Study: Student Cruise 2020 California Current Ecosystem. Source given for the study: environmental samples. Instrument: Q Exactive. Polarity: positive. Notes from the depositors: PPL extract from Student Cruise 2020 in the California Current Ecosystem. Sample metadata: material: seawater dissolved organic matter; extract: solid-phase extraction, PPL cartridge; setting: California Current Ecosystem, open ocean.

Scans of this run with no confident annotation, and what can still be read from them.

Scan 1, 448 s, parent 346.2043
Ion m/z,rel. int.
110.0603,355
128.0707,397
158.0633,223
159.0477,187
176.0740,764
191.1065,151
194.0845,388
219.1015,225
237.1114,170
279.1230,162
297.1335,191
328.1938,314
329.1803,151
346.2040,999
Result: Losses from the precursor: H2O to 328.1938. By mass alone: 128.0707 C6H10NO2+, 110.0603 C6H8NO+. Formula candidates: C17H32NO4S+ (score 0.49, explains 38%). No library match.

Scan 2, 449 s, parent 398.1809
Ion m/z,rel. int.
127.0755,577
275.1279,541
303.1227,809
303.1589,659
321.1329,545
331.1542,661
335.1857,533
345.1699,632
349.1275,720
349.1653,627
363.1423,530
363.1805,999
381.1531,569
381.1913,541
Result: C19H28NO8+; most likely C19H24O8 as [M+NH4]+. No structure assigned.

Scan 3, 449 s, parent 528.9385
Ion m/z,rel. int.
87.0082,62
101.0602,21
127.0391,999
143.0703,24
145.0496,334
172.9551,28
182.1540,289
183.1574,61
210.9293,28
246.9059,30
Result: By mass alone: 127.0391 C6H7O3+, 87.0082 C3H3O3+. No formula scored well. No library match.

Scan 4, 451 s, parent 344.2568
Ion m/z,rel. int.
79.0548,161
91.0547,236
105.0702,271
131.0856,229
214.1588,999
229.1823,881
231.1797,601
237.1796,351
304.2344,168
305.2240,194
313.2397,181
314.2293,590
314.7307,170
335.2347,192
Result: Best ion formula, uncertain: C22H34NO2+. This scan alone may not settle the call. Estimated probability 0.62.
Annotated peaks: 229.1823 = C16H23N+•; 214.1588 = C15H20N+; 131.0856 = C10H11+; 105.0702 = C8H9+; 91.0547 = C7H7+; 79.0548 = C6H7+

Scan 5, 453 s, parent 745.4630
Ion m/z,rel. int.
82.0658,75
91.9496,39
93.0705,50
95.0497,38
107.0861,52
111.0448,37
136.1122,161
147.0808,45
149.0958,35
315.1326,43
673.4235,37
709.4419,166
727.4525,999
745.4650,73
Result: By mass alone: 136.1122 C9H14N+, 107.0861 C8H11+, 82.0658 C5H8N+. No formula scored well. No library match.

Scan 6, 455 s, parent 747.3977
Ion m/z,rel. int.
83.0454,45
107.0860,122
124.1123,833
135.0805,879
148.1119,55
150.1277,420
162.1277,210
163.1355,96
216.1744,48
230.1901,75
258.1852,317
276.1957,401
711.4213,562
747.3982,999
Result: By mass alone: 162.1277 C11H16N+, 150.1277 C10H16N+, 135.0805 C9H11O+, 124.1123 C8H14N+, 107.0860 C8H11+. No formula scored well. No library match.

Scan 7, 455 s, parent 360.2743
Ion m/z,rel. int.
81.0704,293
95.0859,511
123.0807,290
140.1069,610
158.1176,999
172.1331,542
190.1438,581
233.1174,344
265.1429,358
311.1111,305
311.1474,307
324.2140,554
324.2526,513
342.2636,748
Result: C19H38NO5+; most likely C19H37NO5 as [M+H]+. No structure assigned.

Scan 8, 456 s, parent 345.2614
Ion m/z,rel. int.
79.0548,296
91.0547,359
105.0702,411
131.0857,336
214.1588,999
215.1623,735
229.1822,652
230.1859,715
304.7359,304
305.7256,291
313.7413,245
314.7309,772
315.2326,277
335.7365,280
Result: Best ion formula, uncertain: C22H34NO2+. What was isolated is the M+1 isotope of that ion.

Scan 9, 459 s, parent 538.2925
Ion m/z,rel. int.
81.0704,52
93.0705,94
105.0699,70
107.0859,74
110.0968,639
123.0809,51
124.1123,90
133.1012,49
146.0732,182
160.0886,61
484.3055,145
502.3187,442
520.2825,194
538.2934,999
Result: Best ion formula, uncertain: C30H45KNO5+. Another ion of the same compound would help confirm this. Estimated probability 0.85.
Annotated peaks: 538.2934 = precursor; 520.2825 = C30H43KNO4+ loss of H2O; 146.0732 = C10H10O+•; 133.1012 = C10H13+; 124.1123 = C8H14N+; 123.0809 = C8H11O+; 110.0968 = C7H12N+; 107.0859 = C8H11+; 105.0699 = C8H9+; 93.0705 = C7H9+; 81.0704 = C6H9+

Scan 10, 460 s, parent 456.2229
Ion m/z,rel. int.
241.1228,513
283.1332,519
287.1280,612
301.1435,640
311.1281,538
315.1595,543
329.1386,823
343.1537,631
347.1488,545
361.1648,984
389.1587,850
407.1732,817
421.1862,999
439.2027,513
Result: Composition C22H34NO9+; not identified further.

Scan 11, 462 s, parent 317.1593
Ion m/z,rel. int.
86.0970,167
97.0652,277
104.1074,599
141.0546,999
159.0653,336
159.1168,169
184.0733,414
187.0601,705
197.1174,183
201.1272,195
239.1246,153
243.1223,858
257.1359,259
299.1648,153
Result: By mass alone: 141.0546 C7H9O3+, 104.1074 C5H14NO+, 97.0652 C6H9O+, 86.0970 C5H12N+. No formula scored well. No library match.

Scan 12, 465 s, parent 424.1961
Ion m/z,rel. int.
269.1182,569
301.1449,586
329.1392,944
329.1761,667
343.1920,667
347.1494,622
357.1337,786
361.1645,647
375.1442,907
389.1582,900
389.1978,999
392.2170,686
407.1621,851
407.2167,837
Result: C21H30NO8+; most likely C21H26O8 as [M+NH4]+. No structure assigned. Estimated probability 0.94.
Annotated peaks: 375.1442 = C20H23O7+ loss of CH7NO; 361.1645 = C20H25O6+ loss of CH5NO2; 357.1337 = C20H21O6+ loss of CH9NO2; 347.1494 = C19H23O6+ loss of C2H7NO2; 329.1761 = C20H25O4+ loss of CH5NO4; 329.1392 = C19H21O5+ loss of C2H9NO3; 301.1449 = C18H21O4+

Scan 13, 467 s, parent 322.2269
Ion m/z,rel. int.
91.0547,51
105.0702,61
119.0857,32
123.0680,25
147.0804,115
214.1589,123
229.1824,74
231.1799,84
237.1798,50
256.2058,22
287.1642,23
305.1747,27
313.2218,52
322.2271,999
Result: By mass alone: 119.0857 C9H11+, 105.0702 C8H9+, 91.0547 C7H7+. No formula scored well. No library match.

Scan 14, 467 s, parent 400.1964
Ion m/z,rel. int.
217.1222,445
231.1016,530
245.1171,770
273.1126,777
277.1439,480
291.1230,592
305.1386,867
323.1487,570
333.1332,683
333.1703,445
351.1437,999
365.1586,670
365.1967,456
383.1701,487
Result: C19H30NO8+; most likely C19H26O8 as [M+NH4]+. No structure assigned. Estimated probability 0.97.
Annotated peaks: 383.1701 = C19H27O8+ loss of NH3; 333.1332 = C18H21O6+ loss of CH9NO2; 305.1386 = C17H21O5+ loss of C2H9NO3; 291.1230 = C16H19O5+; 277.1439 = C16H21O4+; 273.1126 = C16H17O4+; 217.1222 = C14H17O2+

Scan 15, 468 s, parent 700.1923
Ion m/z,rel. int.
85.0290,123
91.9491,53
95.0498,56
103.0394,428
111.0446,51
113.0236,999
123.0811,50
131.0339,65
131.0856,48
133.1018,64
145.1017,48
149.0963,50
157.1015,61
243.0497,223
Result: C26H38NO21+; most likely C26H34O21 as [M+NH4]+. No structure assigned. Estimated probability 0.81.
Annotated peaks: 243.0497 = C10H11O7+; 157.1015 = C12H13+; 149.0963 = C10H13O+; 145.1017 = C11H13+; 133.1018 = C10H13+; 131.0856 = C10H11+; 131.0339 = C5H7O4+; 123.0811 = C8H11O+; 113.0236 = C5H5O3+; 111.0446 = C6H7O2+; 103.0394 = C4H7O3+; 95.0498 = C6H7O+; 85.0290 = C4H5O2+
